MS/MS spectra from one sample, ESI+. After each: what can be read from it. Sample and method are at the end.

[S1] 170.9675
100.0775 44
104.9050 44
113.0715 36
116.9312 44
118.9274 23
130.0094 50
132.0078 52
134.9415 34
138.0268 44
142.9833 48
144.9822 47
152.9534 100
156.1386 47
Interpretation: Tentative composition C3H8BrO3+. This ion alone may not settle the call. Some main peaks are unassigned, so the spectrum may be mixed. Eluted at 172 s.

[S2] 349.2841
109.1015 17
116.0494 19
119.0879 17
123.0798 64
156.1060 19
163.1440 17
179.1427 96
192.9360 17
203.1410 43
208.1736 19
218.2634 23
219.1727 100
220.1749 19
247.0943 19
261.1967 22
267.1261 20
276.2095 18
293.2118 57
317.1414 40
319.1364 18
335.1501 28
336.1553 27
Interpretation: Tentative composition C21H37N2O2+. Some main peaks are unassigned, so the spectrum may be mixed. Eluted at 489 s.

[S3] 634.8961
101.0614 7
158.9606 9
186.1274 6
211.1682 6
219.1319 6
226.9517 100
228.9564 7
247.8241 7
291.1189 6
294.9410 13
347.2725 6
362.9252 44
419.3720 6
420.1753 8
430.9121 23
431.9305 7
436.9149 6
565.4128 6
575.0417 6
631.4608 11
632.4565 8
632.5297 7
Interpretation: Likely inorganic or metal-containing ion. A better scan would help confirm this. (p = 0.74). Eluted at 724 s.

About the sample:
Organisms in the study include: Acropora, Porites
Mass spectrometer: maXis
Preparation in this study: Tissue discs extracted in 70% methanol/30% water; Bruker maXis qTOF, water-acetonitrile gradient with 0.1% formic acid, 0.5 ml/min, positive mode data-dependent MS/MS.
Run details: setting: Flint island; method: maXis qTOF positive mode; transect sample: B; material: coral or algae tissue disc; extract: 70% methanol
Data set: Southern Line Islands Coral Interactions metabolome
